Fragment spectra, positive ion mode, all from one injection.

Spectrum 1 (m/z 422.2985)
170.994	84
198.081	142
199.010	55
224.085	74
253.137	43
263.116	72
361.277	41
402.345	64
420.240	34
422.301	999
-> Ion formula C21H41N3NaO4+; adduct and structure open. Another ion of the same compound would help confirm this. RT = 5.8 min

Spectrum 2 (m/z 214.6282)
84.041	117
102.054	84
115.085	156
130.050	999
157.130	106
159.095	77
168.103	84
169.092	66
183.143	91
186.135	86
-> Unknown. RT = 1.6 min

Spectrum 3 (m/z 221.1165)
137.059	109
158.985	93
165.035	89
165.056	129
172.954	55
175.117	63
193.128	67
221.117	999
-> Fragment formulas: 165.056 C9H9O3+, 137.059 C8H9O2+. Best ion formula, uncertain: C13H17O3+. RT = 5.7 min

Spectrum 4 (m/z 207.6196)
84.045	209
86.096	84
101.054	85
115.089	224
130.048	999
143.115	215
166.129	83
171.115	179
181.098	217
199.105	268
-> No annotation. RT = 1.8 min

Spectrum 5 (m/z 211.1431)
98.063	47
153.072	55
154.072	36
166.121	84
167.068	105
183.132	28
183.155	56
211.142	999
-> Ion formula C11H19N2O2+; adduct and structure open. This scan alone may not settle the call. RT = 4.1 min

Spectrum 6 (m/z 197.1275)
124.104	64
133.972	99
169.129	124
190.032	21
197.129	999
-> Ion formula C10H17N2O2+; adduct and structure open. This scan alone may not settle the call. RT = 6.2 min

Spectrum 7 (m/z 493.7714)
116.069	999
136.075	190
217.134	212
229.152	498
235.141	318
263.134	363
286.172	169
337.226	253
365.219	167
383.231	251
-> Low-mass fragments fit 116.069 C5H10NO2+. RT = 3.6 min

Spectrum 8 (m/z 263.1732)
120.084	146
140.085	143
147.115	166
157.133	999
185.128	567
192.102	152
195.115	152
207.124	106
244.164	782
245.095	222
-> Neutral losses: C6H6 to 185.128. RT = 2.1 min

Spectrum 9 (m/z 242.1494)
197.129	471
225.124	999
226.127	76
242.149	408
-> Main product ions: 225.124 C11H17N2O3+, 197.129 C10H17N2O2+. [M+H]+ of C11H19N3O3; probably CC(C)CC1NC(=O)C(CCC(N)=O)NC1=O or a near isomer. Class: Carboxylic acids and derivatives. RT = 1.6 min.
Structure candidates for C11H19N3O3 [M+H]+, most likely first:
  CC(C)CC1NC(=O)C(CCC(N)=O)NC1=O, p=0.70
  other, p=0.30

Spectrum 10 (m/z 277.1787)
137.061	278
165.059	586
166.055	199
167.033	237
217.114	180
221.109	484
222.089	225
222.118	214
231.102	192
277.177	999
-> Best ion formula, uncertain: C17H25O3+. This scan alone may not settle the call. Some main peaks are unassigned, so the spectrum may be mixed. RT = 5.8 min

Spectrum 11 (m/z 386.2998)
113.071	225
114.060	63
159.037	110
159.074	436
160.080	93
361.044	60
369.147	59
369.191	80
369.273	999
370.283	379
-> Likely formula C20H39N3O4 ([M+H]+, ion C20H40N3O4+). This scan alone may not settle the call. RT = 5.5 min

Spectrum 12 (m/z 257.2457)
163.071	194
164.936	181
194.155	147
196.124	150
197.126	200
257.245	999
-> Best ion formula, uncertain: C16H33O2+. This scan alone may not settle the call. RT = 4.5 min

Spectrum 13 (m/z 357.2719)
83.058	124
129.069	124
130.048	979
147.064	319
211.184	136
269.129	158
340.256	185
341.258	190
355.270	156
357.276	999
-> Fragment formulas: 147.064 C6H11O4+, 130.048 C5H8NO3+, 129.069 C10H9+. [M+H]+ of C19H36N2O4; a weak lead is Gln-C14:0, CCCCCCCCCCCCCC(=O)NC(CCC(N)=O)C(=O)O or something close to it. RT = 5.6 min.
Structure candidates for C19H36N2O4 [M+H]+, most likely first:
  Gln-C14:0, CCCCCCCCCCCCCC(=O)NC(CCC(N)=O)C(=O)O, p=0.17
  5-amino-5-oxo-4-(tetradecanoylamino)pentanoic acid, CCCCCCCCCCCCCC(=O)NC(CCC(=O)O)C(N)=O, p=0.05
  other, p=0.78

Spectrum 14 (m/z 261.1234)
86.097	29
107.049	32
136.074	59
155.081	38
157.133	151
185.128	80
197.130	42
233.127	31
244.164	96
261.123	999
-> Peaks explained: 233.127 C13H17N2O2+, 155.081 C7H11N2O2+, 136.074 C8H10NO+, 107.049 C7H7O+. Ion formula C14H17N2O3+; adduct and structure open. RT = 1.8 min

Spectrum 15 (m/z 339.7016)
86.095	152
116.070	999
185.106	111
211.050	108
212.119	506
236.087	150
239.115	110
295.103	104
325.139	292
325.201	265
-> Low-mass fragments fit 116.070 C5H10NO2+, 86.095 C5H12N+. Possible markers: 86.095 (leucine or isoleucine immonium). RT = 3.8 min

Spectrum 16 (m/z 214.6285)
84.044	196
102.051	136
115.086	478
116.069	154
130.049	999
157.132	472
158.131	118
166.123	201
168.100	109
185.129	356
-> No annotation. RT = 1.7 min

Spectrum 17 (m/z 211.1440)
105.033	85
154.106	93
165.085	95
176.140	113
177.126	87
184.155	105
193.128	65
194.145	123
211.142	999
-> Best ion formula, uncertain: C11H19N2O2+. This scan alone may not settle the call. RT = 3.8 min

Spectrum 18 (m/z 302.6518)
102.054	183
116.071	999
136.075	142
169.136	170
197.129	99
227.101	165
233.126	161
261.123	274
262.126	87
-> Low-mass fragments fit 102.054 C4H8NO2+. RT = 2.4 min

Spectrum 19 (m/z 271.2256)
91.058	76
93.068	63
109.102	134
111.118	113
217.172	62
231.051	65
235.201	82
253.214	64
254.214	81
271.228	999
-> Assigned ions: 111.118 C8H15+, 109.102 C8H13+. Best ion formula, uncertain: C16H31O3+. RT = 5.9 min

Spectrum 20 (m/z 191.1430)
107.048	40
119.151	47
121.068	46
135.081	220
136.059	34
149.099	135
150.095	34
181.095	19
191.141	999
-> Ion formula C13H19O+; adduct and structure open. This scan alone may not settle the call. RT = 5.0 min

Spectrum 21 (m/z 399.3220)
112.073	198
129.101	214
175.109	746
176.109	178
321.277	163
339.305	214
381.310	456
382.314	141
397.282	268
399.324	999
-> Likely formula C22H42N2O4 ([M+H]+, ion C22H43N2O4+). Class: Carboxylic acids and derivatives. This scan alone may not settle the call. RT = 6.0 min.
Structure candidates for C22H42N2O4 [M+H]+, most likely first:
  CCCCCCCCCCCCCCC(=O)NC(CCCNC(C)=O)C(=O)O (in silico), p=0.14
  CCCCCCCCCCCCCCC(=O)NCCCC(NC(C)=O)C(=O)O (in silico), p=0.05
  other, p=0.81

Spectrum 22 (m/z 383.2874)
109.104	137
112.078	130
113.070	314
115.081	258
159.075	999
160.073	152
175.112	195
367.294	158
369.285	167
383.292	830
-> Best ion formula, uncertain: C21H39N2O4+. This scan alone may not settle the call. RT = 5.8 min

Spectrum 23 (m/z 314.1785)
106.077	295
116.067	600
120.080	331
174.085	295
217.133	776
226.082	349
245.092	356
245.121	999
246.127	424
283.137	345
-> Neutral losses: CH5N to 283.137. RT = 3.1 min

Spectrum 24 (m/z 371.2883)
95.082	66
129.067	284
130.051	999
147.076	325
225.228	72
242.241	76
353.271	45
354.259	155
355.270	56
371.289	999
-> Ion formula C20H39N2O4+; adduct and structure open. This scan alone may not settle the call. RT = 5.9 min

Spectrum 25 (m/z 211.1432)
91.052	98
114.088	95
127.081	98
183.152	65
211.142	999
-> Ion formula C11H19N2O2+; adduct and structure open. This scan alone may not settle the call. RT = 3.8 min

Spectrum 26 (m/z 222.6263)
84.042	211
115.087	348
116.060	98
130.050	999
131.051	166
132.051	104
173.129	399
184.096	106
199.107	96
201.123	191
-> No annotation. RT = 1.6 min

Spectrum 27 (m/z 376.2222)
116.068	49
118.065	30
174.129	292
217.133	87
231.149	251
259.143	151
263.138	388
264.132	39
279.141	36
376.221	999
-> Main product ions: 263.138 C14H19N2O3+, 174.129 C12H16N+. Best ion formula, uncertain: C20H30N3O4+. RT = 3.8 min

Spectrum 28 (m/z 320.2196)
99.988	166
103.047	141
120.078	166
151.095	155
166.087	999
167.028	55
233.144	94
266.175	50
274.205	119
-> Fragment formulas: 266.175 C15H24NO3+, 166.087 C9H12NO2+. Tentatively Phe-C10:0, CCCCCCCCCC(=O)NC(Cc1ccccc1)C(=O)O (C19H29NO3, [M+H]+). RT = 5.8 min.
Structure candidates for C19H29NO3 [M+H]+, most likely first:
  Phe-C10:0, CCCCCCCCCC(=O)NC(Cc1ccccc1)C(=O)O, p=0.57
  other, p=0.43

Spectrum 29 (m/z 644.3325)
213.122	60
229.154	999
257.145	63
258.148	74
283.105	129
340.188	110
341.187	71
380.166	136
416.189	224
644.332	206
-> Best ion formula, uncertain: C31H46N7O8+. Another ion of the same compound would help confirm this. RT = 4.3 min

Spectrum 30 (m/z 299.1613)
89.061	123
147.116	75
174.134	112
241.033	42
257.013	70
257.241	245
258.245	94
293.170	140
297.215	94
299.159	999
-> Best ion formula, uncertain: C17H24NaO3+. Another ion of the same compound would help confirm this. RT = 5.7 min

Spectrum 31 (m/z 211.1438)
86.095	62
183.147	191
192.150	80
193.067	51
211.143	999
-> Assigned ions: 183.147 C10H19N2O+, 86.095 C5H12N+. Likely formula C11H18N2O2 ([M+H]+, ion C11H19N2O2+). Class: Carboxylic acids and derivatives. RT = 3.9 min.
Structure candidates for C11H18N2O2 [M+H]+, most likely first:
  Cyclo(proline-leucine), CC(C)CC1NC(=O)C2CCCN2C1=O, p=0.36
  other, p=0.64

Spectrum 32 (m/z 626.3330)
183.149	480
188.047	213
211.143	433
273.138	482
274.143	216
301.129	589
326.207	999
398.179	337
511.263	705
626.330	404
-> Likely formula C31H43N7O7 ([M+H]+, ion C31H44N7O7+). Class: Carboxylic acids and derivatives. This scan alone may not settle the call. RT = 4.4 min

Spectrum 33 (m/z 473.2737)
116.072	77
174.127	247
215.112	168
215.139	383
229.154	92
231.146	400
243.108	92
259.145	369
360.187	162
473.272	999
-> Main product ions: 231.146 C9H19N4O3+, 215.139 C10H19N2O3+. Best ion formula, uncertain: C25H37N4O5+. RT = 3.5 min

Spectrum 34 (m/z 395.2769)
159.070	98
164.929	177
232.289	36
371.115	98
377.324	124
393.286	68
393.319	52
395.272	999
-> Best ion formula, uncertain: C21H40NaO5+. Another ion of the same compound would help confirm this. RT = 6.2 min

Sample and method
Organism or sample type: Staphylococcus epidermidis
Acquired on: maXis
Extract: methanol
Medium: Tryptic Soy Broth
Material: bacterial culture supernatant extract
Setting: healthy human skin isolate
Data set: Staphylococcus healthy skin isolates
MassIVE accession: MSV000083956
